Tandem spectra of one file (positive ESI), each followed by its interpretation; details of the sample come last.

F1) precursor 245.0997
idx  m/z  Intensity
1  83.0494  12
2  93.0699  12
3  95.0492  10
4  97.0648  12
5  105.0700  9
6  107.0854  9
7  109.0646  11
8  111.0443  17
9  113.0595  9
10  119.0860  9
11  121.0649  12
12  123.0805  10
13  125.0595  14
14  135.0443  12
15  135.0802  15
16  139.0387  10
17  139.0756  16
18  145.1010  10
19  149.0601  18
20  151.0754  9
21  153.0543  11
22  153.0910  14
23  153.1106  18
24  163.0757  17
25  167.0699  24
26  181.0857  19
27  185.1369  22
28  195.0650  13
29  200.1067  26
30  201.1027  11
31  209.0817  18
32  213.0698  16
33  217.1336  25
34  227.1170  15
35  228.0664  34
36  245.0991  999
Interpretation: Likely formula C9H18O6 ([M+Na]+, ion C9H18NaO6+). Another ion of the same compound would help confirm this. Eluted at 174 s.
Annotated peaks: 245.0991 = C9H18NaO6+ precursor; 167.0699 = C9H11O3+ (H7NaO3 lost); 153.0910 = C9H13O2+ (H5NaO4 lost); 153.0543 = C8H9O3+ (CH9NaO3 lost); 151.0754 = C9H11O2+ (H7NaO4 lost); 149.0601 = C9H9O2+ (H9NaO4 lost); 139.0756 = C8H11O2+; 139.0387 = C7H7O3+; 135.0443 = C8H7O2+; 125.0595 = C7H9O2+; 123.0805 = C8H11O+; 121.0649 = C8H9O+; 119.0860 = C9H11+; 113.0595 = C6H9O2+; 111.0443 = C6H7O2+; 109.0646 = C7H9O+; 107.0854 = C8H11+; 105.0700 = C8H9+; 97.0648 = C6H9O+; 95.0492 = C6H7O+; 93.0699 = C7H9+; 83.0494 = C5H7O+

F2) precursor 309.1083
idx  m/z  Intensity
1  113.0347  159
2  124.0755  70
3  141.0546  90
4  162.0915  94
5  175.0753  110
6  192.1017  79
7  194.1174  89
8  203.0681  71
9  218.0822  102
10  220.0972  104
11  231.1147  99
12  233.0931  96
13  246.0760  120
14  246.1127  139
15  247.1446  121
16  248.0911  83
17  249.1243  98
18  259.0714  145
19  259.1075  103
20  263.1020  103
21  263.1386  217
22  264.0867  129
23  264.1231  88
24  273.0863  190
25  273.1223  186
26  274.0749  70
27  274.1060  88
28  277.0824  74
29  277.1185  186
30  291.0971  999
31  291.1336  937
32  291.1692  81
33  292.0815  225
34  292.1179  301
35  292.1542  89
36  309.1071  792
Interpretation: Ion formula probably C14H17N2O6+. Eluted at 181 s.
Annotated peaks: 309.1071 = C14H17N2O6+ precursor; 292.0815 = C14H14NO6+ (NH3 lost); 291.0971 = C14H15N2O5+ (H2O lost); 277.0824 = C13H13N2O5+ (CH4O lost); 273.0863 = C14H13N2O4+ (2 H2O lost); 264.0867 = C13H14NO5+ (CH3NO lost); 263.1020 = C13H15N2O4+ (CH2O2 lost); 259.0714 = C13H11N2O4+ (CH6O2 lost); 248.0911 = C13H14NO4+ (CH3NO2 lost); 246.0760 = C13H12NO4+ (CH5NO2 lost); 233.0931 = C12H13N2O3+ (C2H4O3 lost); 220.0972 = C12H14NO3+ (C2H3NO3 lost); 218.0822 = C12H12NO3+ (C2H5NO3 lost); 194.1174 = C11H16NO2+; 192.1017 = C11H14NO2+; 175.0753 = C11H11O2+; 162.0915 = C10H12NO+; 141.0546 = C7H9O3+; 124.0755 = C7H10NO+; 113.0347 = C4H5N2O2+

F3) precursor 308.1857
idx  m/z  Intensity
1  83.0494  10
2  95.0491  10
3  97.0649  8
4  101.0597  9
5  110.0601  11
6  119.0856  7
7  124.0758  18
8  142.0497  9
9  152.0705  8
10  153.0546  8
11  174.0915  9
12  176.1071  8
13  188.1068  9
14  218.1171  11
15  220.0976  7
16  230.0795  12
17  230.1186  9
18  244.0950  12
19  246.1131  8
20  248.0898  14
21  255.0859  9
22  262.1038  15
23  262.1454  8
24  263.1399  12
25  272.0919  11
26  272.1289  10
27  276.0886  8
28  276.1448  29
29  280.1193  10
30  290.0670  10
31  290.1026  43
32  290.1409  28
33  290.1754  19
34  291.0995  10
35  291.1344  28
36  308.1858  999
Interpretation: Ion formula probably C17H26NO4+. A better scan would help confirm this. Eluted at 177 s.

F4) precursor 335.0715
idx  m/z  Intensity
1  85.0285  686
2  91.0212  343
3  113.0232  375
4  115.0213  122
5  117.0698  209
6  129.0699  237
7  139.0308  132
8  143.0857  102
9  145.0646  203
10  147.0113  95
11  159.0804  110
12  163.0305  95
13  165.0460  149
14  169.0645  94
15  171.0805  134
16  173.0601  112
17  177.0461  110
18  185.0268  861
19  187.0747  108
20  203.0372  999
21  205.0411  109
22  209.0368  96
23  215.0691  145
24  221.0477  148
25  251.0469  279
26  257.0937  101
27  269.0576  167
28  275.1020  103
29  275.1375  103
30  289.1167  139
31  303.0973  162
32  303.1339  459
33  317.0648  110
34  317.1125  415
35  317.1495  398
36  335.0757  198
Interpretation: Likely calcium adduct ion: CaC11H21NO6S+. Eluted at 178 s.

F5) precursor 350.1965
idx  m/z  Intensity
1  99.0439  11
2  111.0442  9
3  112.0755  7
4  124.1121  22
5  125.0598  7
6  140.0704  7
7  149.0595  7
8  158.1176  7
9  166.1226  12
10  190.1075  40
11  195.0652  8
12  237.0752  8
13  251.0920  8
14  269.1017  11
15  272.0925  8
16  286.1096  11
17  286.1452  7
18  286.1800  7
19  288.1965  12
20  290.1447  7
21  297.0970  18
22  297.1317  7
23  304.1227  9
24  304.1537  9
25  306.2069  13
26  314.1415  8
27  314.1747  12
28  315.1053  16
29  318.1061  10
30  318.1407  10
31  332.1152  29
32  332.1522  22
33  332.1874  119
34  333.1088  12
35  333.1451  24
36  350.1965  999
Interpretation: Ion formula probably C19H28NO5+. A better scan would help confirm this. Eluted at 183 s.

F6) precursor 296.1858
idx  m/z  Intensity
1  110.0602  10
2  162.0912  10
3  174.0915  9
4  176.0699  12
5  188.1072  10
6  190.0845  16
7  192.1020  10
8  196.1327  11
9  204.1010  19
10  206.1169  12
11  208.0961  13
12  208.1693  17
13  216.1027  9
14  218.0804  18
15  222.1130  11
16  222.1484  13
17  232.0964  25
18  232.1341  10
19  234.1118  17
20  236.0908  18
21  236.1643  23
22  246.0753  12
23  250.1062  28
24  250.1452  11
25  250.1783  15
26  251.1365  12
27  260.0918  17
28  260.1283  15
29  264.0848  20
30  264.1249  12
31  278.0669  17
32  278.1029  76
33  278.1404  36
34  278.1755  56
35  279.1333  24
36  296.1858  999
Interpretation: Ion formula probably C16H26NO4+. Eluted at 180 s.

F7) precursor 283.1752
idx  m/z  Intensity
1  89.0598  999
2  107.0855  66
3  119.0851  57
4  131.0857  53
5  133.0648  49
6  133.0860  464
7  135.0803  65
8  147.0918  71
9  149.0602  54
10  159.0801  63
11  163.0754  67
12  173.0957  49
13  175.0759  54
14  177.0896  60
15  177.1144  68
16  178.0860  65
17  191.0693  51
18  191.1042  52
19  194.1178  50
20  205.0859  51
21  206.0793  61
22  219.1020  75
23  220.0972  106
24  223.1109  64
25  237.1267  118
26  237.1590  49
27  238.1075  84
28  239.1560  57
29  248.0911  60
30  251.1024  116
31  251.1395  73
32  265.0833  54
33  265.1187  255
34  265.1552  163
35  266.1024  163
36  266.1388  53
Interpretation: Tentative formulas, best first: C12H27O7+ (score 0.12, explains 31%). Small ions: 147.0918 C9H11N2+, 133.0860 C6H13O3+, 89.0598 C4H9O2+. Eluted at 179 s.

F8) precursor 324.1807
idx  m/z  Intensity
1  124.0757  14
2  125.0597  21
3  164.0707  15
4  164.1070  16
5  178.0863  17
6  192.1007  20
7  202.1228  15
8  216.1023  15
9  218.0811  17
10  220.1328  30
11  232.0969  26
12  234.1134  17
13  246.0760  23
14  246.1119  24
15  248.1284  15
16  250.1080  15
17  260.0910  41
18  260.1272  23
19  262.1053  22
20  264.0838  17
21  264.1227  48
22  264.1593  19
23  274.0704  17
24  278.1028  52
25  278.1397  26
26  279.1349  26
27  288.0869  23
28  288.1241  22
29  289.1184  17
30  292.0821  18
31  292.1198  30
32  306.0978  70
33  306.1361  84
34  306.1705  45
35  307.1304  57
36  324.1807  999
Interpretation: The ion is C17H26NO5+. Another ion of the same compound would help confirm this. Eluted at 176 s.

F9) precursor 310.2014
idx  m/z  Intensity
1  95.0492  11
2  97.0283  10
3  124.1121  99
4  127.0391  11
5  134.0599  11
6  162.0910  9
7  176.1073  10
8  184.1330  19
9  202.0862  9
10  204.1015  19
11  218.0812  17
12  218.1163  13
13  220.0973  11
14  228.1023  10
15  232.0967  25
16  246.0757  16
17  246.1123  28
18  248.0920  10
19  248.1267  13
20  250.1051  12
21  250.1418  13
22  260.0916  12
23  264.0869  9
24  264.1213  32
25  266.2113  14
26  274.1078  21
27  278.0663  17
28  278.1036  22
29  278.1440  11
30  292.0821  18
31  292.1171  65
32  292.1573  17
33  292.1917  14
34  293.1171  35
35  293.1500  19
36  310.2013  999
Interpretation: Losses from the precursor: H2O to 292.1917, CO2 to 266.2113. Small ions: 162.0910 C10H12NO+, 127.0391 C6H7O3+, 124.1121 C8H14N+, 97.0283 C5H5O2+, 95.0492 C6H7O+. Eluted at 179 s.

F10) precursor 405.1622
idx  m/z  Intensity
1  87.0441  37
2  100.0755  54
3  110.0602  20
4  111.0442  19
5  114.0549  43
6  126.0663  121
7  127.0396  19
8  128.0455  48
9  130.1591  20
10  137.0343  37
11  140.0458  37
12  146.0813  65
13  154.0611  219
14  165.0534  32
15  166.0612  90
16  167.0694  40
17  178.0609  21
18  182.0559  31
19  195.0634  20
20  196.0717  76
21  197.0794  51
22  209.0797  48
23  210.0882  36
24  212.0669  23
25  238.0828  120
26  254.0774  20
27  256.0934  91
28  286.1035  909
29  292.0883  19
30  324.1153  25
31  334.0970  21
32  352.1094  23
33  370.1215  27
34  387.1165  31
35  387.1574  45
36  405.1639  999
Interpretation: Tentative formulas, best first: C15H25N4O9+ (score 0.37, explains 96%). Small ions: 154.0611 C6H8N3O2+, 146.0813 C6H12NO3+, 126.0663 C5H8N3O+, 100.0755 C5H10NO+. Eluted at 184 s.

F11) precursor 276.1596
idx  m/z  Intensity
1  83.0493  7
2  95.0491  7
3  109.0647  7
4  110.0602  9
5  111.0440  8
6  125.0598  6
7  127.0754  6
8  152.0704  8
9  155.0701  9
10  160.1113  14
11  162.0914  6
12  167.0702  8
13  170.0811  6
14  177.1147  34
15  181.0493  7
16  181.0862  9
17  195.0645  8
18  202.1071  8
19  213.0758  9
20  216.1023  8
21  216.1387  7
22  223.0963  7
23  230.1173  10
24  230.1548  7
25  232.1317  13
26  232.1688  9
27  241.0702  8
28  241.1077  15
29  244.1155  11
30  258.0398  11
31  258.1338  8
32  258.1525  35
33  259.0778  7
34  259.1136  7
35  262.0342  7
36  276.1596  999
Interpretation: The ion is C16H22NO3+. Eluted at 178 s.
Annotated peaks: 276.1596 = C16H22NO3+ precursor; 232.1688 = C15H22NO+ (CO2 lost); 230.1548 = C15H20NO+ (CH2O2 lost); 230.1173 = C14H16NO2+ (C2H6O lost); 216.1387 = C14H18NO+ (C2H4O2 lost); 216.1023 = C13H14NO2+ (C3H8O lost); 181.0862 = C10H13O3+ (C6H9N lost); 170.0811 = C8H12NO3+; 167.0702 = C9H11O3+; 162.0914 = C10H12NO+; 160.1113 = C11H14N+; 155.0701 = C8H11O3+; 152.0704 = C8H10NO2+; 127.0754 = C7H11O2+; 125.0598 = C7H9O2+; 111.0440 = C6H7O2+; 110.0602 = C6H8NO+; 109.0647 = C7H9O+; 95.0491 = C6H7O+; 83.0493 = C5H7O+

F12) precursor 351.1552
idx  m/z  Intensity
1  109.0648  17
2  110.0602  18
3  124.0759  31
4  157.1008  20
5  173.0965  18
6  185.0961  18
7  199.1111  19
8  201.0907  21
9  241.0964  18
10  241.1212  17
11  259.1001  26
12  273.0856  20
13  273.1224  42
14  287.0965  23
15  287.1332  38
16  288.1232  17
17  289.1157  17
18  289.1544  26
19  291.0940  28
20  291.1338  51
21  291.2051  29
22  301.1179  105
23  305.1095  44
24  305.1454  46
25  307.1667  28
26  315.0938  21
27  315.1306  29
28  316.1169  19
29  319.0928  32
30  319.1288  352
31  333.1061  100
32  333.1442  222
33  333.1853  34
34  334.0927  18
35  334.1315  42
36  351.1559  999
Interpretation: Ion formula probably C17H23N2O6+. Eluted at 177 s.
Annotated peaks: 351.1559 = C17H23N2O6+ precursor; 333.1442 = C17H21N2O5+ (H2O lost); 319.1288 = C16H19N2O5+ (CH4O lost); 301.1179 = C16H17N2O4+ (CH6O2 lost); 291.1338 = C15H19N2O4+ (C2H4O2 lost); 289.1544 = C16H21N2O3+ (CH2O3 lost); 288.1232 = C16H18NO4+ (CH5NO2 lost); 241.0964 = C14H13N2O2+; 201.0907 = C13H13O2+; 199.1111 = C14H15O+; 185.0961 = C13H13O+; 173.0965 = C12H13O+; 157.1008 = C12H13+; 124.0759 = C7H10NO+; 110.0602 = C6H8NO+; 109.0648 = C7H9O+

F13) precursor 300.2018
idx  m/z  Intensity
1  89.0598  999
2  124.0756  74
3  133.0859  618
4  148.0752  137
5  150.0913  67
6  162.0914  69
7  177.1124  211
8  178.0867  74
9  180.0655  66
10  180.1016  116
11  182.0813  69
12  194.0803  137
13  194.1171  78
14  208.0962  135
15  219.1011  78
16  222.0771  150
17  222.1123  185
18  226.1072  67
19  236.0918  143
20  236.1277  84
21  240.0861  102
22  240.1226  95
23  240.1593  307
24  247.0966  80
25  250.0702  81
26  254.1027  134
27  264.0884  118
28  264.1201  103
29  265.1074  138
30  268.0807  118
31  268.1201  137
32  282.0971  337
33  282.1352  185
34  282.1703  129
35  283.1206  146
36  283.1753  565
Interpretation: Ion formula probably C12H30NO7+. Eluted at 180 s.

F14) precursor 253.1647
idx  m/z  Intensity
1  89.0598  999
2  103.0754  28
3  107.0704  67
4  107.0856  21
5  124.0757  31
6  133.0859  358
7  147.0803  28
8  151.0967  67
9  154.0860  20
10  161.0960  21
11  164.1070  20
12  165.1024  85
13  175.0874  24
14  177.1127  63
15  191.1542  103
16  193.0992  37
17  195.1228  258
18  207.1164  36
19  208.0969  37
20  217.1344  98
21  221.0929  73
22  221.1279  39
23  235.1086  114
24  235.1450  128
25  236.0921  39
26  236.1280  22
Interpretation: Tentative formulas, best first: C11H25O6+ (score 0.63, explains 49%). If right, neutral C11H24O6, [M+H]+. If C11H25O6+: fragment formulas: 195.1228 C8H19O5+, 177.1127 C8H17O4+, 151.0967 C6H15O4+, 133.0859 C6H13O3+, 107.0704 C4H11O3+, 89.0598 C4H9O2+. Eluted at 182 s.

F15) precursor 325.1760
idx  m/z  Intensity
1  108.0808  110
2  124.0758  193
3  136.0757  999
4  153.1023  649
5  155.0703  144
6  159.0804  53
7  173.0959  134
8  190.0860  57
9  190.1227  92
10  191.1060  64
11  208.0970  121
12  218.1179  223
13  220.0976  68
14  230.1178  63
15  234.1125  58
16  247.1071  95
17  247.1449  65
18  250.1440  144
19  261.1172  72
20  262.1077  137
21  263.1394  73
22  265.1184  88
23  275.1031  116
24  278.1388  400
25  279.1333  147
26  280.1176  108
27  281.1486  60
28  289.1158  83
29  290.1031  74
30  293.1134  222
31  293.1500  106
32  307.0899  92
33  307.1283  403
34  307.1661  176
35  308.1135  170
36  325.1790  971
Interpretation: Losses from the precursor: H2O to 307.1661, C2H7N to 280.1176, C2H6O to 279.1333, C2H5NO2 to 250.1440. Small ions: 155.0703 C8H11O3+, 153.1023 C8H13N2O+, 136.0757 C8H10NO+, 124.0758 C7H10NO+, 108.0808 C7H10N+. Eluted at 186 s.

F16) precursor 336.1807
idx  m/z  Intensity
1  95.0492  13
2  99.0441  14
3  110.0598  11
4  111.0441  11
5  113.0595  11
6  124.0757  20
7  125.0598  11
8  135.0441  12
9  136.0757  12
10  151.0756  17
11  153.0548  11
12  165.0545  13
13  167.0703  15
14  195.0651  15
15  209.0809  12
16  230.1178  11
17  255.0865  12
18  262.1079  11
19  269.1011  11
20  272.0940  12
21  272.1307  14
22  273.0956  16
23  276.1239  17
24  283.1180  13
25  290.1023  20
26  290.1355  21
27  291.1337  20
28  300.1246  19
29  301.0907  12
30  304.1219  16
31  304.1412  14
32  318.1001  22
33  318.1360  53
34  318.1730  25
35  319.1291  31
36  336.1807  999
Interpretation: Ion formula probably C18H26NO5+. Eluted at 188 s.

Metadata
Source given for the study: environmental samples
Acquired on: Q Exactive
Material: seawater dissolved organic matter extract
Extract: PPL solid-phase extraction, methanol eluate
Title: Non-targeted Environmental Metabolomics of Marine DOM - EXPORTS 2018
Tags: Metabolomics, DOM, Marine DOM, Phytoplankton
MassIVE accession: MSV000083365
